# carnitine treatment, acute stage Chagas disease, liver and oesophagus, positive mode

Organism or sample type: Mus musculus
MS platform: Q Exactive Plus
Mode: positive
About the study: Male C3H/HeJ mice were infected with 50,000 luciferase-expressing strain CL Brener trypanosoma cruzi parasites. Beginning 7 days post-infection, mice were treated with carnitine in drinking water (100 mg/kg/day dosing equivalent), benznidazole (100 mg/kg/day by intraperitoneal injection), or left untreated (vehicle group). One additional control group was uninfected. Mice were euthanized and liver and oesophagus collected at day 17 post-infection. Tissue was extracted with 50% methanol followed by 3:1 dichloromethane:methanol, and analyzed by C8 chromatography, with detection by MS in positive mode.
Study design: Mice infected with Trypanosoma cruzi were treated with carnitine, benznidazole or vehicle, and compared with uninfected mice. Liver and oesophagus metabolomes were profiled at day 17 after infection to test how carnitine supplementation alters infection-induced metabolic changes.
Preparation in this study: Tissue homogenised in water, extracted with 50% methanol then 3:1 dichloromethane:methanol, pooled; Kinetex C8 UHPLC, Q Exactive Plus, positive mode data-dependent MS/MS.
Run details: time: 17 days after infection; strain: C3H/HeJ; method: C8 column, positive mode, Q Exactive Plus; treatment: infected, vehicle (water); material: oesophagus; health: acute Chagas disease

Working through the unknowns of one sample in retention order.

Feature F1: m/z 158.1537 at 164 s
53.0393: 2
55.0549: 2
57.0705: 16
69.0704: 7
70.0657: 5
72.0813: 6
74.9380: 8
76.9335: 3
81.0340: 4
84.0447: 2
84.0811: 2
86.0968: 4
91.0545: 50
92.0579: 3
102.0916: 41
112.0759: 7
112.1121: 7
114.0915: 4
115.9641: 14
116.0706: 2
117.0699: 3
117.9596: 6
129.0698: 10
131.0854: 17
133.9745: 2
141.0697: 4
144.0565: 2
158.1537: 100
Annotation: Ion C9H20NO+, likely [M+H]+ of C9H19NO; structure open.

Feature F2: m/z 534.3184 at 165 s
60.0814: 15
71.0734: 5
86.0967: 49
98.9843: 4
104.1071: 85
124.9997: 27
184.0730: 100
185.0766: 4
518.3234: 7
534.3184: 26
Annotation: Likely the lipid PC 18:2 (C26H48NO8P, [M+H]+).
Fragment ions: m/z 60.0814 C3H10N+; m/z 86.0967 C5H12N+; m/z 104.1071 C5H14NO+; m/z 124.9997 C2H6O4P+; m/z 184.0730 C5H15NO4P+; m/z 534.3184 precursor

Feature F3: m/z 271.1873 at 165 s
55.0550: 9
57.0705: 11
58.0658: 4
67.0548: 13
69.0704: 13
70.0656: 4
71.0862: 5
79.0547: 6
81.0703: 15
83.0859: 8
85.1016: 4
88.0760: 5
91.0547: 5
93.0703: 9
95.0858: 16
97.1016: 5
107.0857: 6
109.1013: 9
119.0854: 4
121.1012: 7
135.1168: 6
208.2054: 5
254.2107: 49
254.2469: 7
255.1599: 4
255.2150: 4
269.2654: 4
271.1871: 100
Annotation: Ion C13H28NaO4+, likely [M+Na]+ of C13H28O4; structure open. This ion alone may not settle the call.
Fragment ions: m/z 55.0550 C4H7+; m/z 57.0705 C4H9+; m/z 67.0548 C5H7+; m/z 69.0704 C5H9+; m/z 71.0862 C5H11+; m/z 79.0547 C6H7+; m/z 81.0703 C6H9+; m/z 83.0859 C6H11+; m/z 85.1016 C6H13+; m/z 91.0547 C7H7+; m/z 93.0703 C7H9+; m/z 95.0858 C7H11+; m/z 97.1016 C7H13+; m/z 107.0857 C8H11+; m/z 109.1013 C8H13+; m/z 119.0854 C9H11+; m/z 121.1012 C9H13+; m/z 135.1168 C10H15+; m/z 271.1871 precursor

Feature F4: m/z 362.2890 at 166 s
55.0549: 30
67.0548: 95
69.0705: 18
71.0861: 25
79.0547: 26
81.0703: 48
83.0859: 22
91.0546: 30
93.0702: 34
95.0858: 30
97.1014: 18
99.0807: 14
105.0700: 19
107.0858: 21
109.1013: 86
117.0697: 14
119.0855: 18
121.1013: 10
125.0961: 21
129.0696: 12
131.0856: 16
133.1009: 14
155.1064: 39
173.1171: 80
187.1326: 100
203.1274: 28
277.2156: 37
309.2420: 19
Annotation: Ion C19H40NO5+, likely [M+NH4]+ of C19H36O5; structure open. Likely class: Fatty Acyls.
Fragment ions: m/z 55.0549 C4H7+; m/z 67.0548 C5H7+; m/z 69.0705 C5H9+; m/z 71.0861 C5H11+; m/z 79.0547 C6H7+; m/z 81.0703 C6H9+; m/z 83.0859 C6H11+; m/z 91.0546 C7H7+; m/z 93.0702 C7H9+; m/z 95.0858 C7H11+; m/z 97.1014 C7H13+; m/z 99.0807 C6H11O+; m/z 105.0700 C8H9+; m/z 107.0858 C8H11+; m/z 109.1013 C8H13+; m/z 117.0697 C9H9+; m/z 119.0855 C9H11+; m/z 121.1013 C9H13+; m/z 125.0961 C8H13O+; m/z 129.0696 C10H9+; m/z 131.0856 C10H11+; m/z 133.1009 C10H13+; m/z 155.1064 C9H15O2+; m/z 173.1171 C9H17O3+; m/z 187.1326 C10H19O3+; m/z 203.1274 C10H19O4+; m/z 277.2156 C18H29O2+ (CH11NO3 lost); m/z 309.2420 C19H33O3+ (2 H2O + NH3 lost)

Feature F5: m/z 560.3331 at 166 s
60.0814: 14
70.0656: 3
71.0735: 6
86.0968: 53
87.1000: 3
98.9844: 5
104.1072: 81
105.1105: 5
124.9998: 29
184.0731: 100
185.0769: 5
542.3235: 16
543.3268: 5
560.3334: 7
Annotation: Ion C28H51NO8P+, likely [M+H]+ of C28H50NO8P; structure open. Likely class: Glycerophospholipids.
Fragment ions: m/z 60.0814 C3H10N+; m/z 86.0968 C5H12N+; m/z 98.9844 H4O4P+; m/z 104.1072 C5H14NO+; m/z 124.9998 C2H6O4P+; m/z 184.0731 C5H15NO4P+; m/z 542.3235 C28H49NO7P+ (H2O lost); m/z 560.3334 precursor

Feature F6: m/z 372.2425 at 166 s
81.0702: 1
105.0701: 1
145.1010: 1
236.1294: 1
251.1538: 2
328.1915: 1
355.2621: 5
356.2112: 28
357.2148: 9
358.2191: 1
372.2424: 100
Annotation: Ion formula C25H30N3+; adduct and structure open. A better scan would help confirm this.
Fragment ions: m/z 145.1010 C11H13+; m/z 251.1538 C17H19N2+; m/z 356.2112 C24H26N3+ (CH4 lost); m/z 372.2424 precursor

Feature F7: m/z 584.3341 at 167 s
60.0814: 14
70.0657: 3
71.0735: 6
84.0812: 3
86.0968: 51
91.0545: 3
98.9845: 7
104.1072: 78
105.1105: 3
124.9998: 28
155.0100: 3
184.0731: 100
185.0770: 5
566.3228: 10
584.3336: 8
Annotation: Tentatively the lipid LPC 22:6;O (C30H50NO8P, [M+H]+).
Fragment ions: m/z 60.0814 C3H10N+; m/z 86.0968 C5H12N+; m/z 98.9845 H4O4P+; m/z 104.1072 C5H14NO+; m/z 124.9998 C2H6O4P+; m/z 184.0731 C5H15NO4P+; m/z 566.3228 C30H49NO7P+ (H2O lost); m/z 584.3336 precursor

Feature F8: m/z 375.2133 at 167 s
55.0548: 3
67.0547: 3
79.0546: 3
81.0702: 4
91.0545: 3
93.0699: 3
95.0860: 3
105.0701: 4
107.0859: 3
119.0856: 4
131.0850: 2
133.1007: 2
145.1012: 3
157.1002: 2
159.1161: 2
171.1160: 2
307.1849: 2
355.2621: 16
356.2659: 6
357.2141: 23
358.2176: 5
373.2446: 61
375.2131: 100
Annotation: Ion formula C20H32NaO5+; adduct and structure open. A better scan would help confirm this.

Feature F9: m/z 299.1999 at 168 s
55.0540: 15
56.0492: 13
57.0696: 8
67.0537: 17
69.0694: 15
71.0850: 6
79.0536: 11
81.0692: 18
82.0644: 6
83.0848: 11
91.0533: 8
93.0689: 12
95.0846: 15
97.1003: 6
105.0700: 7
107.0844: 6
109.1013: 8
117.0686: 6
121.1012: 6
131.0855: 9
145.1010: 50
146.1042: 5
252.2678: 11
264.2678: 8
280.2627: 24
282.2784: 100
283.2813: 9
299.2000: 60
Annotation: Ion formula C20H27O2+; adduct and structure open. A better scan would help confirm this.

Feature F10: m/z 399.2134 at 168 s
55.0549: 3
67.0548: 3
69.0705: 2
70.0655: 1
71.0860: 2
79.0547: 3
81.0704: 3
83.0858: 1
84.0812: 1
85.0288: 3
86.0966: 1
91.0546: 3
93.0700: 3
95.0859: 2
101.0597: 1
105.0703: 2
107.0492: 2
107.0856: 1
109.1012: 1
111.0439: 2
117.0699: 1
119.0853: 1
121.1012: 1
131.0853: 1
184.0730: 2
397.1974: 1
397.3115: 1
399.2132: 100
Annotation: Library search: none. Ranked ion formulas (unconfirmed): C19H31N2O7+ (score 0.24, explains 100%). Low-mass fragments fit 131.0853 C10H11+, 121.1012 C9H13+, 119.0853 C9H11+, 117.0699 C9H9+, 109.1012 C8H13+, 107.0856 C8H11+, 107.0492 C7H7O+, 105.0703 C8H9+, 95.0859 C7H11+, 93.0700 C7H9+, 91.0546 C7H7+, 86.0966 C5H12N+, 85.0288 C4H5O2+, 84.0812 C5H10N+, 83.0858 C6H11+, 81.0704 C6H9+, 79.0547 C6H7+, 71.0860 C5H11+, 70.0655 C4H8N+, 69.0705 C5H9+, 67.0548 C5H7+, 55.0549 C4H7+. Commonly read as 91.0546 (benzyl or tropylium), 84.0812 (lysine or pipecolate immonium), 70.0655 (proline immonium), though other structures fit.

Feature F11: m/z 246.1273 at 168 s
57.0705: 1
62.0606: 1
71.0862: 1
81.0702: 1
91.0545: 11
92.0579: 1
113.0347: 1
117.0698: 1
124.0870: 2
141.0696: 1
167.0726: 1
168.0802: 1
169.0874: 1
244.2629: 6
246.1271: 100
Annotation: Ion formula probably C18H16N+.
Fragment ions: m/z 57.0705 C4H9+; m/z 81.0702 C6H9+; m/z 91.0545 C7H7+; m/z 117.0698 C9H9+; m/z 141.0696 C11H9+; m/z 168.0802 C12H10N+ (C6H6 lost); m/z 246.1271 precursor

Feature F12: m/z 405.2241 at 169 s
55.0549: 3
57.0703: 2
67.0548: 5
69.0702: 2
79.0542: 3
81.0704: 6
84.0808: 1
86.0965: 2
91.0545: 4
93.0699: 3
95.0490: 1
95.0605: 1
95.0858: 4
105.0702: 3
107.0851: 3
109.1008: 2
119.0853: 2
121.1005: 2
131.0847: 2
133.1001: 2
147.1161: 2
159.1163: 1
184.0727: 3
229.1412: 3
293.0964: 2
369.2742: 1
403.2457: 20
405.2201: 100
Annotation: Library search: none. No formula scored well. Low-mass fragments fit 119.0853 C9H11+, 109.1008 C8H13+, 107.0851 C8H11+, 105.0702 C8H9+, 95.0858 C7H11+, 95.0605 C5H7N2+, 93.0699 C7H9+, 91.0545 C7H7+, 86.0965 C5H12N+, 84.0808 C5H10N+, 81.0704 C6H9+, 79.0542 C6H7+, 69.0702 C5H9+, 67.0548 C5H7+, 57.0703 C4H9+, 55.0549 C4H7+. Commonly read as 91.0545 (benzyl or tropylium), though other structures fit.

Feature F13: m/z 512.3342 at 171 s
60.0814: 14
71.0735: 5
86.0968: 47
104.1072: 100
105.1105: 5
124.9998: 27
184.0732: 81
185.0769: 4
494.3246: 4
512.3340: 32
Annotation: Tentatively the lipid LPC 16:0;O (C24H50NO8P, [M+H]+).
Fragment ions: m/z 60.0814 C3H10N+; m/z 86.0968 C5H12N+; m/z 104.1072 C5H14NO+; m/z 124.9998 C2H6O4P+; m/z 184.0732 C5H15NO4P+; m/z 494.3246 C24H49NO7P+ (H2O lost); m/z 512.3340 precursor

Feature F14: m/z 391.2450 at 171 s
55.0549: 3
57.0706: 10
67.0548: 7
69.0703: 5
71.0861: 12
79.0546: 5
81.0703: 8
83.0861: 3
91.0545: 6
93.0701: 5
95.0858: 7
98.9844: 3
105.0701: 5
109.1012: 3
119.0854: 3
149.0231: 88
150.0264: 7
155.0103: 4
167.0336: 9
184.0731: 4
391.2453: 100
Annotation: Ion formula probably C21H36NaO5+.
Fragment ions: m/z 57.0706 C4H9+; m/z 67.0548 C5H7+; m/z 69.0703 C5H9+; m/z 71.0861 C5H11+; m/z 79.0546 C6H7+; m/z 81.0703 C6H9+; m/z 91.0545 C7H7+; m/z 93.0701 C7H9+; m/z 95.0858 C7H11+; m/z 105.0701 C8H9+; m/z 149.0231 C8H5O3+; m/z 167.0336 C8H7O4+; m/z 391.2453 precursor

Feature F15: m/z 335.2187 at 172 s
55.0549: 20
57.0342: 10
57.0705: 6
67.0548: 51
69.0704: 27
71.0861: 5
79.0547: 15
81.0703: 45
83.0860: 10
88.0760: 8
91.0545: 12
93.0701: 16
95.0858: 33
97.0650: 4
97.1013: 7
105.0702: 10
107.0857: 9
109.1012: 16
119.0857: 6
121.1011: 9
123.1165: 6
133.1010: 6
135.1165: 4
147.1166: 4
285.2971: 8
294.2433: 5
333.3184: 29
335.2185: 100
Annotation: Ion C18H32NaO4+, likely [M+Na]+ of C18H32O4; structure open.
Fragment ions: m/z 55.0549 C4H7+; m/z 57.0342 C3H5O+; m/z 57.0705 C4H9+; m/z 67.0548 C5H7+; m/z 69.0704 C5H9+; m/z 71.0861 C5H11+; m/z 79.0547 C6H7+; m/z 81.0703 C6H9+; m/z 83.0860 C6H11+; m/z 91.0545 C7H7+; m/z 93.0701 C7H9+; m/z 95.0858 C7H11+; m/z 97.0650 C6H9O+; m/z 97.1013 C7H13+; m/z 105.0702 C8H9+; m/z 107.0857 C8H11+; m/z 109.1012 C8H13+; m/z 119.0857 C9H11+; m/z 121.1011 C9H13+; m/z 123.1165 C9H15+; m/z 133.1010 C10H13+; m/z 135.1165 C10H15+; m/z 147.1166 C11H15+; m/z 335.2185 precursor
